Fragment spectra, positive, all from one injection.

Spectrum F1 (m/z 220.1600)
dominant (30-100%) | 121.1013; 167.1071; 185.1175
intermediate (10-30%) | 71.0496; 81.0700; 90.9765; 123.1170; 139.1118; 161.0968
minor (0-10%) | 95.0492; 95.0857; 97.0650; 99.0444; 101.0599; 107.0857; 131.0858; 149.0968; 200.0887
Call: Unknown. Elutes at 2.2 min.

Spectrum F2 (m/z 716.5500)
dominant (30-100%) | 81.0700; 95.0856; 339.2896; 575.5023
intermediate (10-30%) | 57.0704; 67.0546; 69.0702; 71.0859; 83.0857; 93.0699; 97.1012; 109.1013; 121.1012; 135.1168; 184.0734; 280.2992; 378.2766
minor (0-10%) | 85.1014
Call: Fragments with one fitting formula: 109.1013 C8H13+, 97.1012 C7H13+, 95.0856 C7H11+, 83.0857 C6H11+, 81.0700 C6H9+, 69.0702 C5H9+, 67.0546 C5H7+, 57.0704 C4H9+. Formula candidates: C43H74NO7+ (100% of fragment height). Elutes at 7.7 min.

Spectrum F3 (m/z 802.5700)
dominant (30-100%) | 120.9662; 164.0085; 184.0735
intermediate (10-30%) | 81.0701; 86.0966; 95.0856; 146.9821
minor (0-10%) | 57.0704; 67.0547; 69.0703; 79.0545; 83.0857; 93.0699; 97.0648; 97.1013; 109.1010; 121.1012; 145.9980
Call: Best ion formula, uncertain: C45H82NNaO7P+. Elutes at 7.7 min.

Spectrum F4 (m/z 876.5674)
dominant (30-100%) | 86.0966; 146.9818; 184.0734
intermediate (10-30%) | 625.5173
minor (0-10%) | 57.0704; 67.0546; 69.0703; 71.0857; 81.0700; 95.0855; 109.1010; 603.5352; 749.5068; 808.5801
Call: Fragments with one fitting formula: 109.1010 C8H13+, 95.0855 C7H11+, 86.0966 C5H12N+, 81.0700 C6H9+, 67.0546 C5H7+, 57.0704 C4H9+. Elutes at 7.7 min.

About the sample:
Source: Homo sapiens
MS platform: Q Exactive
Study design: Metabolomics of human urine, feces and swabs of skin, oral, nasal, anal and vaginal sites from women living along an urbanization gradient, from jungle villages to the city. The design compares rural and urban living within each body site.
Clinical group: healthy
Extract: ethanol-water (9:1)
Material: arm skin
Method: C18 positive ESI, Q Exactive
Data set: Amerindians UrbanizationGradient
